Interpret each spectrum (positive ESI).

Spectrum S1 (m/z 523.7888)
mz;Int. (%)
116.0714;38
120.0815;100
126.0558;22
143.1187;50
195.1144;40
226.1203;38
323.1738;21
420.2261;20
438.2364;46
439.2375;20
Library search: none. No confident formula. By mass alone: 120.0815 C8H10N+, 116.0714 C5H10NO2+. Possible markers: 120.0815 (phenylalanine immonium). Retention 3.7 min.

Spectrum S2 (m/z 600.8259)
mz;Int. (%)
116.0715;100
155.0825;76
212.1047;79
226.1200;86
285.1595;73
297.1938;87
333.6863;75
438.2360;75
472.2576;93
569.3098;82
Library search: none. No confident formula. By mass alone: 116.0715 C5H10NO2+. Retention 3.7 min.

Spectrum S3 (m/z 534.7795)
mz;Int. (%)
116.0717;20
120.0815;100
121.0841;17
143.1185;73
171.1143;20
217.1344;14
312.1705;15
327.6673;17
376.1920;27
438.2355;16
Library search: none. No confident formula. By mass alone: 120.0815 C8H10N+, 116.0717 C5H10NO2+. Possible markers: 120.0815 (phenylalanine immonium). Retention 3.7 min.

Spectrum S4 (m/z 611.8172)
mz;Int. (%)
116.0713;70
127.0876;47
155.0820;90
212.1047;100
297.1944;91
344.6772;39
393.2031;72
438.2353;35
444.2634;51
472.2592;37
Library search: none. No confident formula. By mass alone: 116.0713 C5H10NO2+. Retention 3.7 min.

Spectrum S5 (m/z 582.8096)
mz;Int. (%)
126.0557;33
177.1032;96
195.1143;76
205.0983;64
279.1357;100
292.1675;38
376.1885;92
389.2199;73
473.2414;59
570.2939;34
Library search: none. No confident formula. Retention 3.8 min.

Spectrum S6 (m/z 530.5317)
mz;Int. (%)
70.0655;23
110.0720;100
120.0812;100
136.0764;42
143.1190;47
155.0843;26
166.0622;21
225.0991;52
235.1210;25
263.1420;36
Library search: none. No confident formula. By mass alone: 120.0812 C8H10N+, 70.0655 C4H8N+. Possible markers: 120.0812 (phenylalanine immonium), 70.0655 (proline immonium). Retention 3.8 min.

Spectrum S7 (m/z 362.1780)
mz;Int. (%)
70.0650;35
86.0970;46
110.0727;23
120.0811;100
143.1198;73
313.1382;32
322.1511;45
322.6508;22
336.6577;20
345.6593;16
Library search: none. No confident formula. By mass alone: 143.1198 C7H15N2O+, 120.0811 C8H10N+, 86.0970 C5H12N+, 70.0650 C4H8N+. Possible markers: 120.0811 (phenylalanine immonium), 86.0970 (leucine or isoleucine immonium), 70.0650 (proline immonium). Retention 3.8 min.

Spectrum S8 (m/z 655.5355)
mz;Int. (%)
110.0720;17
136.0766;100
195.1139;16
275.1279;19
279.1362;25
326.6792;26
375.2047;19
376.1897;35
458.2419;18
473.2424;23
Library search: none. No confident formula. Retention 3.8 min.

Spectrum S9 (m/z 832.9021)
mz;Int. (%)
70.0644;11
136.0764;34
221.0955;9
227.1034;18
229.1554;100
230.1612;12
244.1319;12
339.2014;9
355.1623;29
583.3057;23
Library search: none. No confident formula. By mass alone: 70.0644 C4H8N+. Retention 3.8 min.

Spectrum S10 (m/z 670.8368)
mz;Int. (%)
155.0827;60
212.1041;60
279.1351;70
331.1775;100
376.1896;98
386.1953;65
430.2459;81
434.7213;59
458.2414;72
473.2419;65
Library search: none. No confident formula. Retention 3.8 min.

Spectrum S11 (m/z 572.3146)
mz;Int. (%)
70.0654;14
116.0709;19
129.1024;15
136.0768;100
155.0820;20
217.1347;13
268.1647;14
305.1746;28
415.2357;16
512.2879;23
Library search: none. No confident formula. By mass alone: 116.0709 C5H10NO2+, 70.0654 C4H8N+. Retention 3.8 min.

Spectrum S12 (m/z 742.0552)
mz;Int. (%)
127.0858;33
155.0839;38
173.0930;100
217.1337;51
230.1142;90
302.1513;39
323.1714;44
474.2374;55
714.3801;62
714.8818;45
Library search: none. No confident formula. Retention 3.8 min.

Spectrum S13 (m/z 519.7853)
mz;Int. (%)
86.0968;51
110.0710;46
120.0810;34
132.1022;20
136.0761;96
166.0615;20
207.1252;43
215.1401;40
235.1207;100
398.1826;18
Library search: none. No confident formula. By mass alone: 120.0810 C8H10N+, 86.0968 C5H12N+. Possible markers: 120.0810 (phenylalanine immonium), 86.0968 (leucine or isoleucine immonium). Retention 3.8 min.

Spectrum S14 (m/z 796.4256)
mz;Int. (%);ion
70.0651;10;C4H8N+
212.1403;10;C10H18N3O2+
229.1548;18;C11H21N2O3+
263.1402;100;C14H19N2O3+
264.1428;17;
279.1347;10;
323.1728;33;
474.2485;13;
585.3048;65;
586.3049;22;
Ion formula probably C40H58N7O10+. (p = 0.54). Retention 3.8 min.

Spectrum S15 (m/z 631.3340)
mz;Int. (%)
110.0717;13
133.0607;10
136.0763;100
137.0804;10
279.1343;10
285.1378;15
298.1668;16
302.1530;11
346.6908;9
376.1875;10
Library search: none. No confident formula. Retention 3.9 min.

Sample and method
Organism: Homo sapiens
Mass spectrometer: maXis
Preparation in this study: Saliva extracted with standard methanol extraction; C18 reversed-phase UHPLC, Bruker maXis Impact, positive mode LC-MS/MS, 12 min gradient.
Sample metadata: extract: methanol; time: time point 4; material: saliva; method: Vials
Data set: SEED - Saliva Metabolomics
MassIVE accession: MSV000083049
